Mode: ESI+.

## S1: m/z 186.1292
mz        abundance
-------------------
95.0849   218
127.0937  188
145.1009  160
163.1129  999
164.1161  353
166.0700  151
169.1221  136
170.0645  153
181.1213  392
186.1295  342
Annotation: Fragments with one fitting formula: 145.1009 C11H13+, 95.0849 C7H11+. No formula scored well. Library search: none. Elutes at 232 s.

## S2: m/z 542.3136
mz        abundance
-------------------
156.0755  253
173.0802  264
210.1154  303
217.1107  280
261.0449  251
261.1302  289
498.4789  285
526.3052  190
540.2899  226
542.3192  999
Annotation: Best ion formula, uncertain: C24H48NO12+. This scan alone may not settle the call. Much of the strong signal is not assigned to this ion. Elutes at 230 s.

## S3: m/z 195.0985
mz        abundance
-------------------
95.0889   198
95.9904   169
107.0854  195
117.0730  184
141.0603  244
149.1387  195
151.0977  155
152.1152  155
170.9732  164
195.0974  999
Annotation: The ion is C9H16NaO3+. This ion alone may not settle the call. Elutes at 234 s.

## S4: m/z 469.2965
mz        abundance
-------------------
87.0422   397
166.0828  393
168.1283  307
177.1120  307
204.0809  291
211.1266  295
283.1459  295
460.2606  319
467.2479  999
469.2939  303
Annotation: Best ion formula, uncertain: C22H45O10+. This scan alone may not settle the call. Much of the strong signal is not assigned to this ion. Elutes at 230 s.

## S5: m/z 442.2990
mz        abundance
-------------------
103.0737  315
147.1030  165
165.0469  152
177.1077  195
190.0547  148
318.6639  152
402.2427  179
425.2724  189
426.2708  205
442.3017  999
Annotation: Best ion formula, uncertain: C20H44NO9+. This ion alone may not settle the call. Elutes at 226 s.

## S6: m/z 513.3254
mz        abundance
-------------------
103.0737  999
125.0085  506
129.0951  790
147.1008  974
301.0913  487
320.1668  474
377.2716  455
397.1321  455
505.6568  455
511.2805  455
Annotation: Best ion formula, uncertain: C24H49O11+. Much of the strong signal is not assigned to this ion. Elutes at 233 s.

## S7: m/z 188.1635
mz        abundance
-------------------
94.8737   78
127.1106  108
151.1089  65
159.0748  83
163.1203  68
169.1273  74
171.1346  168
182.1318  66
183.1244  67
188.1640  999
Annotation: Best ion formula, uncertain: C10H22NO2+. Elutes at 231 s.

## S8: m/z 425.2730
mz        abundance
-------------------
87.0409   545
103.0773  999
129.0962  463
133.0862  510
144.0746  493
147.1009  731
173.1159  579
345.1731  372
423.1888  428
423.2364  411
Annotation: Best ion formula, uncertain: C20H41O9+. Much of the strong signal is not assigned to this ion. Elutes at 225 s.

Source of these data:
Source: Homo sapiens
Mass spectrometer: maXis
Study design: Forensic study of skin chemistry from swabs of volunteers' hands (fingers and palm) and of their personal objects such as phones, keys and wallets. Samples come from many healthy volunteers, analysed by LC-MS/MS.
Clinical group: healthy
Extract: ethanol-water (1:1)
Method: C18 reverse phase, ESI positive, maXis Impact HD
Material: skin swab, index finger
Dataset: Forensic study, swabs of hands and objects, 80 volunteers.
